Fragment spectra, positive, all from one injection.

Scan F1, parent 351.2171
351.215:100[precursor] 333.206:17[C20H29O4+] 315.195:10[C20H27O3+] 293.172:36 223.132:9[C13H19O3+] 189.127:8[C13H17O+] 167.107:11[C10H15O2+] 149.096:11[C10H13O+] 135.081:9[C9H11O+] 125.096:14[C8H13O+] 123.081:10[C8H11O+] 109.065:9[C7H9O+] 107.086:8[C8H11+] 99.044:12[C5H7O2+]
The ion is C20H31O5+. Observed at 3.2 min.

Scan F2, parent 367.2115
367.210:100[precursor] 349.199:14[C18H30NaO5+] 309.166:3[C15H26NaO5+] 205.122:2 165.091:3[C10H13O2+] 149.096:2[C10H13O+] 135.080:2[C9H11O+] 125.096:2[C8H13O+] 123.080:2[C8H11O+] 109.065:4[C7H9O+] 107.086:2[C8H11+] 99.044:5[C5H7O2+] 95.049:3[C6H7O+] 93.070:2[C7H9+]
Ion formula probably C18H32NaO6+. Observed at 3.2 min.

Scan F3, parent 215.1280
215.128:100[precursor] 197.117:1[C11H17O3+] 189.112:2[C9H17O4+] 135.080:2[C9H11O+] 125.096:18[C8H13O+] 109.101:1[C8H13+] 107.086:7[C8H11+] 99.044:1[C5H7O2+] 97.101:24[C7H13+] 93.070:1[C7H9+] 83.086:9[C6H11+] 83.049:1[C5H7O+] 81.070:2[C6H9+] 79.054:3[C6H7+]
[M+H]+ of C11H18O4; best candidate, uncertain: Ethylene azelate, O=C1CCCCCCCC(=O)OCCO1. Observed at 3.2 min.
Possible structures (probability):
- Ethylene azelate, O=C1CCCCCCCC(=O)OCCO1 as [M+H]+ 0.52
- 9-(2-hydroxyethoxy)-9-oxononanoic acid, O=C(O)CCCCCCCC(=O)OCCO as [M+H-H2O]+ (in silico) 0.05
- other 0.43

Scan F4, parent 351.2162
351.215:100[precursor] 333.206:10[C20H29O4+] 333.167:6 315.196:6[C20H27O3+] 293.172:23 177.055:53[C10H9O3+] 145.101:6[C11H13+] 145.028:25[C9H5O2+] 135.080:8[C9H11O+] 125.096:8[C8H13O+] 123.080:8[C8H11O+] 109.065:8[C7H9O+] 107.086:6[C8H11+] 99.044:11[C5H7O2+]
Ion formula probably C20H31O5+. Observed at 3.3 min.

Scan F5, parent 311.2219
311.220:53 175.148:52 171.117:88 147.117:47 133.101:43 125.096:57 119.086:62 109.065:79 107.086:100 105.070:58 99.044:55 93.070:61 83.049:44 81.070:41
Candidate ion formulas, none certain: C18H31O4+ 0.81. Assuming C18H31O4+: assigned ions: 175.148 C13H19+, 171.117 C13H15+, 147.117 C11H15+, 133.101 C10H13+, 125.096 C8H13O+, 119.086 C9H11+, 109.065 C7H9O+, 107.086 C8H11+, 105.070 C8H9+, 99.044 C5H7O2+, 93.070 C7H9+, 83.049 C5H7O+, 81.070 C6H9+. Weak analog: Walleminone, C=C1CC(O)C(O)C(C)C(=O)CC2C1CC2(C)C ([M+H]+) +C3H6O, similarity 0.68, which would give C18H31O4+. Observed at 3.4 min.

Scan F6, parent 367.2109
367.209:100[precursor] 349.199:21[C18H30NaO5+] 309.168:23[C15H26NaO5+] 293.136:13[C14H22NaO5+] 291.156:9[C15H24NaO4+] 283.118:8 269.102:22 265.107:14 251.125:96[C12H20NaO4+] 251.092:14 149.023:61[C8H5O3+] 99.080:9[C6H11O+] 99.044:8[C5H7O2+] 85.065:9[C5H9O+]
Ion formula probably C18H32NaO6+. Observed at 3.4 min.

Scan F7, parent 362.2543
344.261:8 344.223:7 220.134:18 133.101:7[C10H13+] 125.096:6[C8H13O+] 120.081:100[C8H10N+] 109.101:6[C8H13+] 109.065:8[C7H9O+] 107.086:9[C8H11+] 95.085:6[C7H11+] 95.049:7[C6H7O+] 93.070:11[C7H9+] 81.070:7[C6H9+] 81.034:6[C5H5O+]
Likely formula C18H35NO6 ([M+H]+, ion C18H36NO6+). Class: Carboxylic acids and derivatives. This scan alone may not settle the call. Observed at 3.4 min.
Possible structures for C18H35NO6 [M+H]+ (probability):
- O=C(O)CNC(=O)CCCCCCCC(O)C(O)CCCCCCO (in silico) 0.15
- other 0.85

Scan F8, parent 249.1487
249.148:100[precursor] 231.137:43[C15H19O2+] 231.102:26 191.107:34[C12H15O2+] 189.127:37[C13H17O+] 171.117:27[C13H15+] 163.112:26[C11H15O+] 145.101:39[C11H13+] 131.086:30[C10H11+] 123.080:25[C8H11O+] 121.065:36[C8H9O+] 119.085:25[C9H11+] 109.065:29[C7H9O+] 99.044:29[C5H7O2+]
The ion is C15H21O3+. This scan alone may not settle the call. Observed at 3.4 min.

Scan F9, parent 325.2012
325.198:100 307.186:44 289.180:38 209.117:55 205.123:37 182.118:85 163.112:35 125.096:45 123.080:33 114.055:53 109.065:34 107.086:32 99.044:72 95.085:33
Losses from the precursor: 2 H2O to 289.180. Small ions: 163.112 C11H15O+, 125.096 C8H13O+, 123.080 C8H11O+, 114.055 C5H8NO2+, 109.065 C7H9O+, 107.086 C8H11+, 99.044 C5H7O2+, 95.085 C7H11+. Observed at 3.5 min.

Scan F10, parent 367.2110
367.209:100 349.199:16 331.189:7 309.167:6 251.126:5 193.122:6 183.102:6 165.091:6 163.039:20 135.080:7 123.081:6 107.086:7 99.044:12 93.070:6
Losses from the precursor: H2O to 349.199, 2 H2O to 331.189. Small ions: 135.080 C9H11O+, 123.081 C8H11O+, 107.086 C8H11+, 99.044 C5H7O2+, 93.070 C7H9+. Observed at 3.5 min.

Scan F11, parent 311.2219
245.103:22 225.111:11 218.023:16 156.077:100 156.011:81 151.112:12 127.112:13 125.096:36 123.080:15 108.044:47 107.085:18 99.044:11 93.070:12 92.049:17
The ion is C18H31O4+. This scan alone may not settle the call. Observed at 3.5 min.

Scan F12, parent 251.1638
251.163:62[precursor] 233.153:56[C15H21O2+] 191.143:44[C13H19O+] 175.112:81[C12H15O+] 149.023:100 135.080:47[C9H11O+] 133.101:40[C10H13+] 123.080:57[C8H11O+] 109.065:69[C7H9O+] 99.044:81[C5H7O2+] 95.086:54[C7H11+] 93.070:58[C7H9+] 85.065:42[C5H9O+] 81.070:47[C6H9+]
Likely formula C15H22O3 ([M+H]+, ion C15H23O3+). Observed at 3.5 min.

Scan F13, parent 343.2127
181.050:100[C9H9O4+] 155.070:6[C8H11O3+] 145.101:7[C11H13+] 140.047:12[C7H8O3+•] 137.059:6[C8H9O2+] 109.065:8[C7H9O+] 107.085:11[C8H11+] 99.044:7[C5H7O2+] 95.086:8[C7H11+] 95.049:9[C6H7O+] 93.070:6[C7H9+] 83.049:7[C5H7O+] 81.070:6[C6H9+] 81.034:9[C5H5O+]
Ion formula probably C18H31O6+. Observed at 3.6 min.

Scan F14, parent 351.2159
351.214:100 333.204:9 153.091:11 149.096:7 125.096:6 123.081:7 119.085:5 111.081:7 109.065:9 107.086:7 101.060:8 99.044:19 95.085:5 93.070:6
Losses from the precursor: H2O to 333.204. Small ions: 125.096 C8H13O+, 123.081 C8H11O+, 119.085 C9H11+, 111.081 C7H11O+, 109.065 C7H9O+, 107.086 C8H11+, 101.060 C5H9O2+, 99.044 C5H7O2+, 95.085 C7H11+, 93.070 C7H9+. Observed at 3.6 min.

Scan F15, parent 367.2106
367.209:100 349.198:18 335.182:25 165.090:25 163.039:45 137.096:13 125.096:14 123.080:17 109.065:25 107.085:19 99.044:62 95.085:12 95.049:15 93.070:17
Small ions: 137.096 C9H13O+, 125.096 C8H13O+, 123.080 C8H11O+, 109.065 C7H9O+, 107.085 C8H11+, 99.044 C5H7O2+, 95.085 C7H11+, 95.049 C6H7O+, 93.070 C7H9+. Observed at 3.6 min.

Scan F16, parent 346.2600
311.221:100[C18H31O4+] 293.210:67[C18H29O3+] 275.201:54[C18H27O2+] 257.189:25[C18H25O+] 211.168:29[C13H23O2+] 189.127:43[C13H17O+] 155.106:46[C9H15O2+] 127.112:37[C8H15O+] 125.096:26[C8H13O+] 123.080:51[C8H11O+] 107.085:28[C8H11+] 99.044:35[C5H7O2+] 95.085:27[C7H11+] 83.086:27[C6H11+]
Ion formula probably C18H36NO5+. This scan alone may not settle the call. Observed at 3.7 min.

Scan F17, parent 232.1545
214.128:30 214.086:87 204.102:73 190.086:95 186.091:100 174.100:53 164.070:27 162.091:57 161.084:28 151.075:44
The ion is C11H22NO4+. This scan alone may not settle the call. Observed at 3.8 min.

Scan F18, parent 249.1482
249.149:100[precursor] 231.138:57[C15H19O2+] 213.128:29[C15H17O+] 191.107:31[C12H15O2+] 189.127:54[C13H17O+] 173.096:31[C12H13O+] 163.112:46[C11H15O+] 161.096:29[C11H13O+] 145.101:53[C11H13+] 133.101:28[C10H13+] 121.101:44[C9H13+] 121.065:55[C8H9O+] 105.070:31[C8H9+] 93.070:28[C7H9+]
Ion formula probably C15H21O3+. This scan alone may not settle the call. Observed at 3.8 min.

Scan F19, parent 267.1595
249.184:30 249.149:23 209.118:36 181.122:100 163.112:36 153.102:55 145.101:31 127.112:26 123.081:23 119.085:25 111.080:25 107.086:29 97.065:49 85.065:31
Losses from the precursor: H2O to 249.149. Small ions: 163.112 C11H15O+, 145.101 C11H13+, 127.112 C8H15O+, 123.081 C8H11O+, 119.085 C9H11+, 111.080 C7H11O+, 107.086 C8H11+, 97.065 C6H9O+, 85.065 C5H9O+. Observed at 3.9 min.

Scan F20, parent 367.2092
367.210:100[precursor] 349.199:8[C18H30NaO5+] 251.091:7 165.091:6[C10H13O2+] 149.023:12[C8H5O3+] 137.096:6[C9H13O+] 125.096:5[C8H13O+] 125.060:5[C7H9O2+] 123.080:5[C8H11O+] 109.065:6[C7H9O+] 107.086:6[C8H11+] 99.044:13[C5H7O2+] 95.049:5[C6H7O+] 93.070:5[C7H9+]
Ion formula probably C18H32NaO6+. Observed at 3.9 min.

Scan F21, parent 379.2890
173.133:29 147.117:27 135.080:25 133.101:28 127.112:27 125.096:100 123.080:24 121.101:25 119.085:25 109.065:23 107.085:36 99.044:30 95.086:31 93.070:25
Small ions: 173.133 C13H17+, 147.117 C11H15+, 135.080 C9H11O+, 133.101 C10H13+, 127.112 C8H15O+, 125.096 C8H13O+, 123.080 C8H11O+, 121.101 C9H13+, 119.085 C9H11+, 109.065 C7H9O+, 107.085 C8H11+, 99.044 C5H7O2+, 95.086 C7H11+, 93.070 C7H9+. Candidate ion formulas, none certain: C20H43O4S+ 0.33. Observed at 3.9 min.

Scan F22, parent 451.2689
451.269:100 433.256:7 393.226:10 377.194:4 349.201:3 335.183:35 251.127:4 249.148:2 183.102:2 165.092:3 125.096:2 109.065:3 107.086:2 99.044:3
Small ions: 165.092 C10H13O2+, 125.096 C8H13O+, 109.065 C7H9O+, 107.086 C8H11+, 99.044 C5H7O2+. Candidate ion formulas, none certain: C23H40NaO7+ 0.27. Observed at 4.0 min.

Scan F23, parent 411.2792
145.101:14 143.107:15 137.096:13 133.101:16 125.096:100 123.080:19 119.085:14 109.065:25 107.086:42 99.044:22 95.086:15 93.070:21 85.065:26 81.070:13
Small ions: 145.101 C11H13+, 143.107 C8H15O2+, 137.096 C9H13O+, 133.101 C10H13+, 125.096 C8H13O+, 123.080 C8H11O+, 119.085 C9H11+, 109.065 C7H9O+, 107.086 C8H11+, 99.044 C5H7O2+, 95.086 C7H11+, 93.070 C7H9+, 85.065 C5H9O+, 81.070 C6H9+. Observed at 4.0 min.

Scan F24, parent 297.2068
279.158:15 269.186:19 153.091:21[C9H13O2+] 139.075:23[C8H11O2+] 125.096:100[C8H13O+] 111.080:21[C7H11O+] 109.065:17[C7H9O+] 107.086:18[C8H11+] 99.044:14[C5H7O2+] 97.065:16[C6H9O+] 95.086:21[C7H11+] 93.070:23[C7H9+] 85.065:19[C5H9O+] 81.070:22[C6H9+]
Likely formula C17H28O4 ([M+H]+, ion C17H29O4+). Observed at 4.0 min.

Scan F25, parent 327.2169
249.185:61[C16H25O2+] 168.102:21 165.127:15[C11H17O+] 163.112:100[C11H15O+] 155.107:16[C9H15O2+] 151.112:18[C10H15O+] 145.101:13[C11H13+] 137.060:14[C8H9O2+] 133.101:13[C10H13+] 127.112:24[C8H15O+] 107.086:15[C8H11+] 97.065:20[C6H9O+] 93.070:17[C7H9+] 81.070:13[C6H9+]
Likely formula C18H30O5 ([M+H]+, ion C18H31O5+). Observed at 4.0 min.

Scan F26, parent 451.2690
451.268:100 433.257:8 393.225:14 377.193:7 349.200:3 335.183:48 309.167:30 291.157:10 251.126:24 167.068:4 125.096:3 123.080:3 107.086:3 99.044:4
Losses from the precursor: H2O to 433.257. Small ions: 125.096 C8H13O+, 107.086 C8H11+, 99.044 C5H7O2+. Candidate ion formulas, none certain: C23H40NaO7+ 0.24. Observed at 4.1 min.

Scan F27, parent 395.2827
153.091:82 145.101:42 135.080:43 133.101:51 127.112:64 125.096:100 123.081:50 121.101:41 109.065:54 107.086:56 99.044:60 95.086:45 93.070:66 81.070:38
Small ions: 145.101 C11H13+, 135.080 C9H11O+, 133.101 C10H13+, 127.112 C8H15O+, 125.096 C8H13O+, 123.081 C8H11O+, 121.101 C9H13+, 109.065 C7H9O+, 107.086 C8H11+, 99.044 C5H7O2+, 95.086 C7H11+, 93.070 C7H9+, 81.070 C6H9+. Candidate ion formulas, none certain: C20H43O5S+ 0.34. Observed at 4.1 min.

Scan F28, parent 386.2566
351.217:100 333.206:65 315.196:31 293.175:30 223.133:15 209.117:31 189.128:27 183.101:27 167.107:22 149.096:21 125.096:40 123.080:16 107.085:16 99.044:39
Small ions: 149.096 C10H13O+, 125.096 C8H13O+, 107.085 C8H11+, 99.044 C5H7O2+. Observed at 4.1 min.

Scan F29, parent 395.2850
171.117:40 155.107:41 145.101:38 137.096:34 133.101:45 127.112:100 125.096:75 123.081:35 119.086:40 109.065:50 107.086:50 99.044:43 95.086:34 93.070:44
Small ions: 171.117 C13H15+, 155.107 C9H15O2+, 145.101 C11H13+, 137.096 C9H13O+, 133.101 C10H13+, 127.112 C8H15O+, 125.096 C8H13O+, 123.081 C8H11O+, 119.086 C9H11+, 109.065 C7H9O+, 107.086 C8H11+, 99.044 C5H7O2+, 95.086 C7H11+, 93.070 C7H9+. Observed at 4.1 min.

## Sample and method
Organism listed for the study: Homo sapiens
Acquired on: Q Exactive
Extract: ethanol
Material: surface swab
Setting: house
Study: Homechem LCMS data
Tags: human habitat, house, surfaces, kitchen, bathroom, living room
